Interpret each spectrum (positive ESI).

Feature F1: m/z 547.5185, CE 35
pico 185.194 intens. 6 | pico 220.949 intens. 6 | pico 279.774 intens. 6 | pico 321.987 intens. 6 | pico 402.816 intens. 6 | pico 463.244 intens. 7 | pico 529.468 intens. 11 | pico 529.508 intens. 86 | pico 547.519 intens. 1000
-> Ion formula probably C35H67N2O2+. A better scan would help confirm this. (p = 0.74). Observed at 3.7 min.
Fragment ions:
  547.519 = C35H67N2O2+ precursor
  529.508 = C35H65N2O+ (H2O lost)

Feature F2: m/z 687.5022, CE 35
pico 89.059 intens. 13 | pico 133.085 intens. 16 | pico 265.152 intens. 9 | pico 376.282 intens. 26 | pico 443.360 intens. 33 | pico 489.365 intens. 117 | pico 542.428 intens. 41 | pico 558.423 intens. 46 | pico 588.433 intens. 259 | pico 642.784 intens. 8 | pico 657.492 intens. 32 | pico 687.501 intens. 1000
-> Likely formula C37H68N4O6 ([M+Na]+, ion C37H68N4NaO6+). (p = 0.86). Observed at 3.8 min.
Fragment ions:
  687.501 = C37H68N4NaO6+ precursor
  657.492 = C36H66N4NaO5+ (CH2O lost)
  558.423 = C31H57N3NaO4+
  542.428 = C31H57N3NaO3+

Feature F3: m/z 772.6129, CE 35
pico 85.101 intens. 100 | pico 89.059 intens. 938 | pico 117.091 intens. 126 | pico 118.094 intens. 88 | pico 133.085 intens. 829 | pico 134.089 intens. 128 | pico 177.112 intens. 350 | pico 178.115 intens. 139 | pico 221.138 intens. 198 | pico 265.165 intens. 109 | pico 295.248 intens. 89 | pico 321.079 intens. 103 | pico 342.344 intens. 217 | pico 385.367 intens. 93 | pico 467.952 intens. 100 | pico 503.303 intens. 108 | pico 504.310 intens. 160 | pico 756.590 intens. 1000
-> Likely formula C40H82O12 ([M+NH4]+, ion C40H86NO12+). (p = 0.93). Observed at 3.7 min.
Possible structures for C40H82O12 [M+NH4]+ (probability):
  CCCCCCCCCCCCCCCCCCOCCOCCOCCOCCOCCOCCOCCOCCOCCOCCOCCO 0.49
  not listed 0.51
Fragment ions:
  503.303 = C22H47O12+
  385.367 = C24H49O3+
  221.138 = C10H21O5+
  177.112 = C8H17O4+
  117.091 = C6H13O2+
  89.059 = C4H9O2+
  85.101 = C6H13+

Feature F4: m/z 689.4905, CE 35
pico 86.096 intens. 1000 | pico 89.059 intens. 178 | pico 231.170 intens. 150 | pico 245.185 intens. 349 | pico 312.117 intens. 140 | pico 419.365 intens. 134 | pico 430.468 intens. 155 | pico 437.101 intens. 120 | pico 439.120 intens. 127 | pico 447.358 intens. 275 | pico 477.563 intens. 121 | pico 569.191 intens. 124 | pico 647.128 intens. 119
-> Fragments with one fitting formula: 89.059 C4H9O2+, 86.096 C5H12N+. Possible markers: 89.059 (polyethylene glycol unit), 86.096 (leucine or isoleucine immonium). No confident formula. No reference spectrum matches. Observed at 3.7 min.

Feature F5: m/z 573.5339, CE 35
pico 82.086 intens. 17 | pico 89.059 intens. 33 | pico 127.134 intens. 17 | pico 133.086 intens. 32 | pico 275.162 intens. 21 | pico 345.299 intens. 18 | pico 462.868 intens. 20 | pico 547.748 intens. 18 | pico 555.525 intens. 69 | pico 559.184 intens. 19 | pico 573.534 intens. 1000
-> Fragments with one fitting formula: 89.059 C4H9O2+. Possible markers: 89.059 (polyethylene glycol unit). No confident formula. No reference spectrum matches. Observed at 3.7 min.

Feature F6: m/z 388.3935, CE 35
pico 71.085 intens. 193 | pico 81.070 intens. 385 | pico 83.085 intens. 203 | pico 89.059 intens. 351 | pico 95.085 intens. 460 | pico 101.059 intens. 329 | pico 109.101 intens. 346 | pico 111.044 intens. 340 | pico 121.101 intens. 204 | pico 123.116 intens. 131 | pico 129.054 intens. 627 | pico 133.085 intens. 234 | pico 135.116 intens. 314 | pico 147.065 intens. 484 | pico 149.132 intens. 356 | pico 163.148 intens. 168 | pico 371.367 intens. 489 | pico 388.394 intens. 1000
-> Ion formula probably C27H50N+. Likely class: Steroids and steroid derivatives. (p = 0.70). Observed at 3.8 min.
Fragment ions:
  388.394 = C27H50N+ precursor
  371.367 = C27H47+ (NH3 lost)
  163.148 = C12H19+
  149.132 = C11H17+
  135.116 = C10H15+
  123.116 = C9H15+
  121.101 = C9H13+
  109.101 = C8H13+
  95.085 = C7H11+
  83.085 = C6H11+
  81.070 = C6H9+
  71.085 = C5H11+

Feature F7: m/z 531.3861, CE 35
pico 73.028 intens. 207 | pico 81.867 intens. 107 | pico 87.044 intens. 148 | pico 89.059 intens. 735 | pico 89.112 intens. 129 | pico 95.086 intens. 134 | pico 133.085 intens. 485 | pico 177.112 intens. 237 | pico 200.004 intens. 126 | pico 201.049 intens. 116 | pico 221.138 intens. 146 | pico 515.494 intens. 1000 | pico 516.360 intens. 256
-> Fragments with one fitting formula: 95.086 C7H11+, 89.059 C4H9O2+, 87.044 C4H7O2+, 73.028 C3H5O2+. Possible markers: 89.059 (polyethylene glycol unit). No confident formula. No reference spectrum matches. Observed at 3.8 min.

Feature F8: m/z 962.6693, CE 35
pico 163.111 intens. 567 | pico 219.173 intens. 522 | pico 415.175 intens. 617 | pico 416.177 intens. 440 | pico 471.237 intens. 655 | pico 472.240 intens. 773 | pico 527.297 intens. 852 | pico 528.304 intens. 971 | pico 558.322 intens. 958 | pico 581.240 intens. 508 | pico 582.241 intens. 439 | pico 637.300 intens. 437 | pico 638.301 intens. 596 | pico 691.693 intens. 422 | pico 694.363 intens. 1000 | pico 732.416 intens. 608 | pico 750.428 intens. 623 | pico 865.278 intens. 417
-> Fragments with one fitting formula: 163.111 C11H15O+. No confident formula. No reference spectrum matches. Observed at 3.7 min.

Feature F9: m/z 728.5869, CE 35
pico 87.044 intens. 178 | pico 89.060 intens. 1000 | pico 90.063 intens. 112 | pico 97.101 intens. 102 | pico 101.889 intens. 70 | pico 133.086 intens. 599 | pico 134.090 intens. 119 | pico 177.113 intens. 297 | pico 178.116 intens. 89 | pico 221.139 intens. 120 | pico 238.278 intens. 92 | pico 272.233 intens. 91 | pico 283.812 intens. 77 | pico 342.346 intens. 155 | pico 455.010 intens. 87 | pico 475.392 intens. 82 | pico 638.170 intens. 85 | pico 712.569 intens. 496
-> [M+NH4]+ of C38H78O11; a weak lead is CCCCCCCCCCCCCCCCCCOCCOCCOCCOCCOCCOCCOCCOCCOCCOCCO or something close to it. A better scan would help confirm this. (p = 0.55). Observed at 3.8 min.
Possible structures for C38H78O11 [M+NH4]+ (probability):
  CCCCCCCCCCCCCCCCCCOCCOCCOCCOCCOCCOCCOCCOCCOCCOCCO 0.55
  not listed 0.45
Fragment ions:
  97.101 = C7H13+
  87.044 = C4H7O2+

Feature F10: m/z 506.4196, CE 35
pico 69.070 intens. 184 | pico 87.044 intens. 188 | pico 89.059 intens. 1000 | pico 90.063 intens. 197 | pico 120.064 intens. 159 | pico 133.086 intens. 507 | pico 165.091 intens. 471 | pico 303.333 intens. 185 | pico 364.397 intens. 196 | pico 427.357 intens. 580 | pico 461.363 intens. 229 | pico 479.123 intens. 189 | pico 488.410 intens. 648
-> Ion formula probably C31H56NO4+. (p = 0.55). Observed at 3.7 min.
Fragment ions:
  488.410 = C31H54NO3+ (H2O lost)
  461.363 = C29H49O4+ (C2H7N lost)
  427.357 = C29H47O2+ (C2H9NO2 lost)
  165.091 = C10H13O2+
  87.044 = C4H7O2+
  69.070 = C5H9+

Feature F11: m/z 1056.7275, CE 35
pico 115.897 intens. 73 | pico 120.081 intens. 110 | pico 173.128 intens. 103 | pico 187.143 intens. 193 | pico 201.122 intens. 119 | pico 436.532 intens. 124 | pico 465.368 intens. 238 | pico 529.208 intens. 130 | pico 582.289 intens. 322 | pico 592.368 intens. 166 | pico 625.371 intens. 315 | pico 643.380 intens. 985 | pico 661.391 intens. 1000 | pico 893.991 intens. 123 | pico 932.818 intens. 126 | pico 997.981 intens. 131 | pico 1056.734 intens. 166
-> Fragments with one fitting formula: 173.128 C8H17N2O2+, 120.081 C8H10N+. No confident formula. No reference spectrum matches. Observed at 3.8 min.

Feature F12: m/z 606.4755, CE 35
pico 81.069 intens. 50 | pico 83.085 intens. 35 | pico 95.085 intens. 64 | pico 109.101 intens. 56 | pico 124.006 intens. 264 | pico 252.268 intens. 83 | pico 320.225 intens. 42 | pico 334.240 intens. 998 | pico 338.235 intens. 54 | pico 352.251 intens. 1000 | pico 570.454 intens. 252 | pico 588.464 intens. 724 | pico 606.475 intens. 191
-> Likely formula C33H67NO6S ([M+H]+, ion C33H68NO6S+). (p = 0.84). Observed at 3.8 min.
Possible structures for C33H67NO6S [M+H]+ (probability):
  CC(C)CCCCCCCCCCCC(O)C(=O)NC(CS(=O)(=O)O)C(O)CCCCCCCCCCCC(C)C (in silico) 0.07
  CCCCCCCCCCCCCCC(O)C(=O)NC(CS(=O)(=O)O)C(O)CCCCCCCCCCCCCC 0.04
  not listed 0.89
Fragment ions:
  606.475 = C33H68NO6S+ precursor
  588.464 = C33H66NO5S+ (H2O lost)
  570.454 = C33H64NO4S+ (2 H2O lost)
  352.251 = C17H38NO4S+
  338.235 = C16H36NO4S+
  334.240 = C17H36NO3S+
  320.225 = C16H34NO3S+
  252.268 = C17H34N+
  124.006 = C2H6NO3S+
  109.101 = C8H13+
  95.085 = C7H11+
  81.069 = C6H9+

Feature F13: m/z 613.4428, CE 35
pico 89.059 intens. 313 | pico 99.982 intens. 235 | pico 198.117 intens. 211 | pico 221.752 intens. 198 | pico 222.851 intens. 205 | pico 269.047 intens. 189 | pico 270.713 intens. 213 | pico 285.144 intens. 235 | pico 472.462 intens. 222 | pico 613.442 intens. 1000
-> Ion formula probably C36H62NaO6+. A better scan would help confirm this. Observed at 3.8 min.

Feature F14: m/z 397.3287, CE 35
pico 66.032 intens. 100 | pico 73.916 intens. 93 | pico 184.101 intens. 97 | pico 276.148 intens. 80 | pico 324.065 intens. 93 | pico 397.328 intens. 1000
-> Ion formula probably C22H46NaO4+. Another ion of the same compound would help confirm this. Observed at 3.8 min.

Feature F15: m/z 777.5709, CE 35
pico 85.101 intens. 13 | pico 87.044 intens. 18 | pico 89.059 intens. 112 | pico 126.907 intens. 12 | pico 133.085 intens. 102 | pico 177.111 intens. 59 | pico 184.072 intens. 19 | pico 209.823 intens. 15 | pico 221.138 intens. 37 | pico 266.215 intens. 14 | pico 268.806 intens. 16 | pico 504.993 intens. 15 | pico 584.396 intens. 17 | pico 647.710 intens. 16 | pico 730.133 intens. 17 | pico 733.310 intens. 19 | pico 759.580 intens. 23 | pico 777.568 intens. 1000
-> Ion formula probably C40H82NaO12+. Another ion of the same compound would help confirm this. (p = 0.70). Observed at 3.8 min.
Fragment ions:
  777.568 = C40H82NaO12+ precursor
  221.138 = C10H21O5+
  184.072 = C9H12O4+•
  177.111 = C8H17O4+
  89.059 = C4H9O2+
  87.044 = C4H7O2+
  85.101 = C6H13+

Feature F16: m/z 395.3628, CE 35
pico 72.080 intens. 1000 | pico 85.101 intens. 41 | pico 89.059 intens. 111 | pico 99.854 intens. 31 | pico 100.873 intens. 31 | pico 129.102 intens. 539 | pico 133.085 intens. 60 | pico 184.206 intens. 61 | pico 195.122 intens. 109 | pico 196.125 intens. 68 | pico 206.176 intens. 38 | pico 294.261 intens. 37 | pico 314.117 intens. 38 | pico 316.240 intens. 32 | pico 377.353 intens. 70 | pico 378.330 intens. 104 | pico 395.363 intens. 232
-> Formula candidates: C24H47N2O2+ (50% of fragment height). If C24H47N2O2+: assigned ions: 184.206 C12H26N+, 129.102 C6H13N2O+, 85.101 C6H13+, 72.080 C4H10N+. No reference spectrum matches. Observed at 3.7 min.

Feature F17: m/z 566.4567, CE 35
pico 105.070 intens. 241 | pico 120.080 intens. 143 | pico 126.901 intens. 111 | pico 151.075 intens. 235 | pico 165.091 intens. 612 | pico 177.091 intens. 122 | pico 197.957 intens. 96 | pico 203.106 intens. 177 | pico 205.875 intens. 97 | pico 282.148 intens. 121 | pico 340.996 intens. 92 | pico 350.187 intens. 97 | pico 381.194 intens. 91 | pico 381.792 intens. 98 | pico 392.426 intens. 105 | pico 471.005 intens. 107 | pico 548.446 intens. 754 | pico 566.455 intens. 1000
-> Ion formula probably C37H60NO3+. (p = 0.66). Observed at 3.7 min.
Fragment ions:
  566.455 = C37H60NO3+ precursor
  548.446 = C37H58NO2+ (H2O lost)
  282.148 = C18H20NO2+
  203.106 = C13H15O2+
  177.091 = C11H13O2+
  165.091 = C10H13O2+
  151.075 = C9H11O2+
  120.080 = C8H10N+
  105.070 = C8H9+

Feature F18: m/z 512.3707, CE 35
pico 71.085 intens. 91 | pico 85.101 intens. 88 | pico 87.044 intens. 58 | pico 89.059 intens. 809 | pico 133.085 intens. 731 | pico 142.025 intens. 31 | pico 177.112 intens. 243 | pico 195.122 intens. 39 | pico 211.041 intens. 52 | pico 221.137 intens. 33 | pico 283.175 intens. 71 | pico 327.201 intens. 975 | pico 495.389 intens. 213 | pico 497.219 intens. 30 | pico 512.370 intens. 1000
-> Ion formula probably C25H55NO7P+. The call may need more than this one scan. (p = 0.70) The spectrum may be mixed. Observed at 3.8 min.
Fragment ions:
  512.370 = C25H55NO7P+ precursor
  87.044 = C4H7O2+
  85.101 = C6H13+
  71.085 = C5H11+

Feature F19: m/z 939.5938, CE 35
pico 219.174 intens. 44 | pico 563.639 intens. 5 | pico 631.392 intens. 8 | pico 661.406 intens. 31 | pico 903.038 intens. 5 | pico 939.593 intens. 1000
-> Ion formula probably C56H84NaO10+. (p = 0.51). Observed at 3.8 min.
Possible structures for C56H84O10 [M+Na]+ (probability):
  CC(C)(C)c1cc(CCC(=O)OCC(CO)(COC(=O)CCc2cc(C(C)(C)C)c(O)c(C(C)(C)C)c2)COC(=O)CCc2cc(C(C)(C)C)c(O)c(C(C)(C)C)c2)cc(C(C)(C)C)c1O 0.39
  not listed 0.61
Fragment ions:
  939.593 = C56H84NaO10+ precursor
  219.174 = C15H23O+

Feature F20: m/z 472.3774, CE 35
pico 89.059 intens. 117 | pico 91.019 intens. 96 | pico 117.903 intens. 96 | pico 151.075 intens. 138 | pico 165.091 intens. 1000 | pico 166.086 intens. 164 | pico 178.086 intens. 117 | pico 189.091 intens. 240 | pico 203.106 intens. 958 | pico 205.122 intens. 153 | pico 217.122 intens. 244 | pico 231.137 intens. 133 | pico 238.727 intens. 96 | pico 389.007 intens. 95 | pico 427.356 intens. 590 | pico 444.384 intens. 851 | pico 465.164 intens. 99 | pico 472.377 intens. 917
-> Ion formula probably C30H50NO3+. (p = 0.75). Observed at 3.8 min.
Fragment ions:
  472.377 = C30H50NO3+ precursor
  444.384 = C29H50NO2+ (CO lost)
  427.356 = C29H47O2+ (CH3NO lost)
  231.137 = C15H19O2+
  217.122 = C14H17O2+
  205.122 = C13H17O2+
  203.106 = C13H15O2+
  189.091 = C12H13O2+
  178.086 = C10H12NO2+
  166.086 = C9H12NO2+
  165.091 = C10H13O2+
  151.075 = C9H11O2+

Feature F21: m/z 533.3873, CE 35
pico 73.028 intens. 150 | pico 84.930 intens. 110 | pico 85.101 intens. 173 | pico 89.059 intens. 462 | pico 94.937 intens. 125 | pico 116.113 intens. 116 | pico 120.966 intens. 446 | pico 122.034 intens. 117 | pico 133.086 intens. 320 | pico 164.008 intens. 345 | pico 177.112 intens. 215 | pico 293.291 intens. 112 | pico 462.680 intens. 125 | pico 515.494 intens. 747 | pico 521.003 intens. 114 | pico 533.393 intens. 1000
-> Fragments with one fitting formula: 89.059 C4H9O2+, 85.101 C6H13+, 73.028 C3H5O2+. Possible markers: 89.059 (polyethylene glycol unit). No confident formula. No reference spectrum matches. The spectrum may be mixed. Observed at 3.8 min.

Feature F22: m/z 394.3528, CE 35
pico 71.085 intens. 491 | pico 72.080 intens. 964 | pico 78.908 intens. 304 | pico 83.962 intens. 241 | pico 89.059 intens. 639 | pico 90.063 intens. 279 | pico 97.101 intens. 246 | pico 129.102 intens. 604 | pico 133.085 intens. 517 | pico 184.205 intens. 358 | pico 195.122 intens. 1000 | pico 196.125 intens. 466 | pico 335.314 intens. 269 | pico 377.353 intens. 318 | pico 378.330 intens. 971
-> Fragments with one fitting formula: 129.102 C6H13N2O+, 97.101 C7H13+, 89.059 C4H9O2+, 72.080 C4H10N+, 71.085 C5H11+. Possible markers: 89.059 (polyethylene glycol unit). No confident formula. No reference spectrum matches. Observed at 3.8 min.

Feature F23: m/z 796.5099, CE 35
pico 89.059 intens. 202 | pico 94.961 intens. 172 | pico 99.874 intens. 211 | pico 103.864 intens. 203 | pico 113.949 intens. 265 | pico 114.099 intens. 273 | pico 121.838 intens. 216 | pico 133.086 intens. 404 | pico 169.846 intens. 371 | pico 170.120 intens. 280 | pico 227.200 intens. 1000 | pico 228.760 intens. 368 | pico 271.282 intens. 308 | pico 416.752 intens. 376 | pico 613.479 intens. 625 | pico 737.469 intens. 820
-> Fragments with one fitting formula: 89.059 C4H9O2+. Possible markers: 89.059 (polyethylene glycol unit). No confident formula. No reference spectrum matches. Observed at 3.9 min.

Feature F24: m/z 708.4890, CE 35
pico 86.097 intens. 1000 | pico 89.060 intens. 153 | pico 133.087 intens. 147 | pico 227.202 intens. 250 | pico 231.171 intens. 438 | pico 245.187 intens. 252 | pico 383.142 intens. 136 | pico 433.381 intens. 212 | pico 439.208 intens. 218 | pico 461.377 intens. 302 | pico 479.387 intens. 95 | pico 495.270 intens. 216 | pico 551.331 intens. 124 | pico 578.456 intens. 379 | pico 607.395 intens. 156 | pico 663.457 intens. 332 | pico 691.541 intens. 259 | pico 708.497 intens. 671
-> Fragments with one fitting formula: 89.060 C4H9O2+, 86.097 C5H12N+. Possible markers: 89.060 (polyethylene glycol unit), 86.097 (leucine or isoleucine immonium). No confident formula. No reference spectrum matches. The spectrum may be mixed. Observed at 3.7 min.

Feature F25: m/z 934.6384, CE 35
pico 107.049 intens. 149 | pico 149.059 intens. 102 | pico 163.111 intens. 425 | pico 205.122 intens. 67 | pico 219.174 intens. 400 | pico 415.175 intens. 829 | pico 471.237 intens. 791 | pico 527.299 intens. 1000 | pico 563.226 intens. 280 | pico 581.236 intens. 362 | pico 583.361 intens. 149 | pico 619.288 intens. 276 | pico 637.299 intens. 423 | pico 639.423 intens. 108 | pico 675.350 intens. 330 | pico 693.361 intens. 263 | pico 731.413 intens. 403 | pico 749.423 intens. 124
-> [M+NH4]+ of C56H84O10; best candidate, uncertain: CC(C)(C)c1cc(CCC(=O)OCC(CO)(COC(=O)CCc2cc(C(C)(C)C)c(O)c(C(C)(C)C)c2)COC(=O)CCc2cc(C(C)(C)C)c(O)c(C(C)(C)C)c2)cc(C(C)(C)C)c1O. (p = 0.53). Observed at 3.8 min.
Possible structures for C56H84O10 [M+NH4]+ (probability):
  CC(C)(C)c1cc(CCC(=O)OCC(CO)(COC(=O)CCc2cc(C(C)(C)C)c(O)c(C(C)(C)C)c2)COC(=O)CCc2cc(C(C)(C)C)c(O)c(C(C)(C)C)c2)cc(C(C)(C)C)c1O 0.53
  not listed 0.47
Fragment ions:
  749.423 = C44H61O10+
  693.361 = C40H53O10+
  639.423 = C39H59O7+
  637.299 = C36H45O10+
  583.361 = C35H51O7+
  581.236 = C32H37O10+
  527.299 = C31H43O7+
  471.237 = C27H35O7+
  415.175 = C23H27O7+
  219.174 = C15H23O+
  205.122 = C13H17O2+
  163.111 = C11H15O+
  149.059 = C9H9O2+
  107.049 = C7H7O+

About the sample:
Sample origin: Homo sapiens
Acquired on: Obitrap ID-X Tribrid
Sample metadata: clinical group: deceased body donor; material: tibial bone; time: 219 days post-mortem; decomposition stage: Skeletonised; method: reversed-phase C18, positive ESI, lipidomics
Project: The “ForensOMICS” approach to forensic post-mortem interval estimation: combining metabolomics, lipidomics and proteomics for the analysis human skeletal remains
